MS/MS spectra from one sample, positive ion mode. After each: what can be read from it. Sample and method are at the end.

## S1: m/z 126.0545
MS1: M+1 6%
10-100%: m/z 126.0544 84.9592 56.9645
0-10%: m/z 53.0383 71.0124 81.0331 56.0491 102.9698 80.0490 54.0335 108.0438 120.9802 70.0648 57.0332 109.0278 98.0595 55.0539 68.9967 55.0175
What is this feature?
Ion C6H8NO2+, likely [M+H]+ of C6H7NO2; structure open. Eluted at 12.5 min. Collision energy 35.

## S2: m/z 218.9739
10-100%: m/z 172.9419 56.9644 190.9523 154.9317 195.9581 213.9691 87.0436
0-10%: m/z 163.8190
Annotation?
Reads as inorganic or metal-containing ion. Eluted at 12.5 min. Collision energy 35.

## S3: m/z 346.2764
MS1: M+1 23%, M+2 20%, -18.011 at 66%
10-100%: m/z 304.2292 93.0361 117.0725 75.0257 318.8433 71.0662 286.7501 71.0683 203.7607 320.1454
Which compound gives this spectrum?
Mass differences fit C3H6 to 304.2292. Tentative formulas, best first: C19H40NO2S+ (56% of fragment height). Eluted at 12.5 min. Collision energy 35.

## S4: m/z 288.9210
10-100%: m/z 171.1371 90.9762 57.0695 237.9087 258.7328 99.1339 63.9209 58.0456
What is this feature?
No confident match or formula. The spectrum may be mixed. Eluted at 12.5 min. Collision energy 35.

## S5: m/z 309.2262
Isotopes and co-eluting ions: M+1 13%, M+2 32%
10-100%: m/z 59.0488 [C3H7O+] 114.0794 205.9904 112.0440
What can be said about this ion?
Tentatively PPG (5), CC(O)COC(C)COC(C)COC(C)COC(C)CO (C15H32O6, [M+H]+). Eluted at 12.5 min. Collision energy 35.
Ranked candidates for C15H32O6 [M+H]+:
  PPG (5), CC(O)COC(C)COC(C)COC(C)COC(C)CO, p=60%
  other, p=40%

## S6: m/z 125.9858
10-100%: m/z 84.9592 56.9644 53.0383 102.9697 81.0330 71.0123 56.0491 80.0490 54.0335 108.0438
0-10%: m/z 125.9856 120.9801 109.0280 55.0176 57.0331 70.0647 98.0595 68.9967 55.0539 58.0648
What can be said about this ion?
Reads as calcium adduct ion (CaC3H4NO2+). The spectrum may be mixed. Eluted at 12.5 min. Collision energy 35.

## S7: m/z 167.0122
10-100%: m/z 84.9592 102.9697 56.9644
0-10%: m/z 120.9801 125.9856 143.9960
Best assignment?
Reads as inorganic or metal-containing ion. Eluted at 12.6 min. Collision energy 35.

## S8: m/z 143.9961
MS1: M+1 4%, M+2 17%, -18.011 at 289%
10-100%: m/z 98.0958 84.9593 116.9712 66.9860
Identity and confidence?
Reads as inorganic or metal-containing ion. Eluted at 12.6 min. Collision energy 35.

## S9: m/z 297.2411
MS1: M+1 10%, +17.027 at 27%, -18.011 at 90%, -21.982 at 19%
10-100%: m/z 274.8813 67.0539 [C5H7+] 59.0131 [C2H3O2+] 184.8858 60.0563 115.9050 63.0076 [CH3O3+]
Identity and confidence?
Ion formula probably C18H33O3+. Eluted at 12.6 min. Collision energy 35.

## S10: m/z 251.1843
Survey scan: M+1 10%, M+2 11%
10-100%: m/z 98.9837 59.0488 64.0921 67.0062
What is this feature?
Composition C12H27O5+; not identified further. This scan alone may not settle the call. Much of the strong signal is not assigned to this ion. Eluted at 12.6 min. Collision energy 35.

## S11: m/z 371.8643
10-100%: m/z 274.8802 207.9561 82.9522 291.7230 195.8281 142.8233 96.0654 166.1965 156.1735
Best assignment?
Reads as inorganic or metal-containing ion. Eluted at 12.6 min. Collision energy 35.

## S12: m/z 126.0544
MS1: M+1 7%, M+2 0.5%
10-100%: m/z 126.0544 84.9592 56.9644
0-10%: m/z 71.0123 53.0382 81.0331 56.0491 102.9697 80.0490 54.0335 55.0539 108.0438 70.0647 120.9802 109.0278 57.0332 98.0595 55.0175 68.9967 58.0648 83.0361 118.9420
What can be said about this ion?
Ion C6H8NO2+, likely [M+H]+ of C6H7NO2; structure open. Eluted at 12.6 min. Collision energy 35.

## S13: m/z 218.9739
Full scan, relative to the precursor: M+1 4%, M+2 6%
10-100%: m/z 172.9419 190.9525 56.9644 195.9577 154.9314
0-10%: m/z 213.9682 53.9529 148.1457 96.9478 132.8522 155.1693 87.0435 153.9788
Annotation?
Reads as inorganic or metal-containing ion. Eluted at 12.6 min. Collision energy 35.

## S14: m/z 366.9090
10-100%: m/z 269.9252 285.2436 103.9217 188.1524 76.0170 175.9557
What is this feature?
Reads as inorganic or metal-containing ion. This scan alone may not settle the call. Eluted at 12.6 min. Collision energy 35.

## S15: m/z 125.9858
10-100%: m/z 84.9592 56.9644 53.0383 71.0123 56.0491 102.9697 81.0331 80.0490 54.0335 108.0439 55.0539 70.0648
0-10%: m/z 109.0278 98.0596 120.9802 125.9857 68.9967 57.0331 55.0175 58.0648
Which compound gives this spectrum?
No confident match or formula. The spectrum may be mixed. Eluted at 12.6 min. Collision energy 35.

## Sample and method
Organism or sample type: Homo sapiens
Acquired on: Obitrap ID-X Tribrid
Time: 2-10 days (fresh, pre-placement)
Method: HILIC, positive ESI, metabolomics
Decomposition stage: Fresh
Material: tibial bone
Clinical group: deceased body donor
Dataset: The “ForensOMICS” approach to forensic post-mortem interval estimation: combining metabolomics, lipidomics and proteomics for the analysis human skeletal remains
